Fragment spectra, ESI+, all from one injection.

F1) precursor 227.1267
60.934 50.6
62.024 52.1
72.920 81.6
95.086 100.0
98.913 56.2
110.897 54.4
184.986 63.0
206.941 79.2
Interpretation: Tentative composition C12H19O4+. Much of the strong signal is not assigned to this ion. RT 10.7 min.

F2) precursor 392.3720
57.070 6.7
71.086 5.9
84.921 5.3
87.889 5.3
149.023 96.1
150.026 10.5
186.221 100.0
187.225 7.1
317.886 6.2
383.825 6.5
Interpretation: Tentative composition C22H50NO4+. This spectrum alone may not be enough to confirm it. RT 11.4 min.

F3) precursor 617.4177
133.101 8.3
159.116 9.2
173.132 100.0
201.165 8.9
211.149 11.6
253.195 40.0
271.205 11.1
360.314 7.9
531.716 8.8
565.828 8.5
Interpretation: Tentative composition C40H57O5+. (p = 0.77). RT 11.7 min.
Assigned peaks: m/z 271.205 C19H27O+; m/z 253.195 C19H25+; m/z 211.149 C16H19+; m/z 173.132 C13H17+; m/z 159.116 C12H15+; m/z 133.101 C10H13+
Chance of each structure for C40H56O5 [M+H]+: CC(C=C=C1C(C)(C)CC(O)CC1(C)O)=CC=CC(C)=CC=CC=C(C)C=CC=C(C)C(=O)C=C1C(C)(C)CC(O)CC1(C)O, p=0.16; not listed, p=0.84

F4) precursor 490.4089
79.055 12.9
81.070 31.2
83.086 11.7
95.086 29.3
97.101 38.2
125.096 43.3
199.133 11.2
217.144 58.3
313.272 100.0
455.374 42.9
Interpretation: Tentative composition C27H56NO6+. RT 12.0 min.
Assigned peaks: m/z 455.374 C27H51O5+ (loss of H2O + NH3); m/z 313.272 C19H37O3+; m/z 217.144 C11H21O4+; m/z 199.133 C11H19O3+; m/z 125.096 C8H13O+; m/z 97.101 C7H13+; m/z 95.086 C7H11+; m/z 83.086 C6H11+; m/z 81.070 C6H9+; m/z 79.055 C6H7+

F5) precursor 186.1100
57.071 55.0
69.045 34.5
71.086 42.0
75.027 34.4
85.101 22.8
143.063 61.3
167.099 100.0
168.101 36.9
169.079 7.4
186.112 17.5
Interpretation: C9H16NO3+; most likely C9H15NO3 as [M+H]+. No structure assigned. RT 12.5 min.

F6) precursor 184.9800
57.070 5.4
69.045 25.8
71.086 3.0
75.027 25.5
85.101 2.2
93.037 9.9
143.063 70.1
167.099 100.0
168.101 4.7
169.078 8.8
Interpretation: No confident formula. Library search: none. RT 12.9 min.

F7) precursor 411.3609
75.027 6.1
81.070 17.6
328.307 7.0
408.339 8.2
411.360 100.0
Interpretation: Tentative composition C29H47O+. RT 14.0 min.

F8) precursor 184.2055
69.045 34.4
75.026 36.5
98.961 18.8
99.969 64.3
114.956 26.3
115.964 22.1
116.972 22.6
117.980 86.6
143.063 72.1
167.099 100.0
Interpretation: Tentative composition C12H26N+. Much of the strong signal is not assigned to this ion. RT 14.1 min.

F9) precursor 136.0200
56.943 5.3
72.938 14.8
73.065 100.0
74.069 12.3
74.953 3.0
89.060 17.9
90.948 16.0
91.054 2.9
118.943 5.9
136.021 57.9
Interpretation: No confident formula. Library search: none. RT 14.8 min.

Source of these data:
The study covers: Bacteria, Fungi
Acquired on: Q Exactive Plus
This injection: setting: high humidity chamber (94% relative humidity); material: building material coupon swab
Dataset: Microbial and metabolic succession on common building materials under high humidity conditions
Keywords: metabolomics, built environment
Accession: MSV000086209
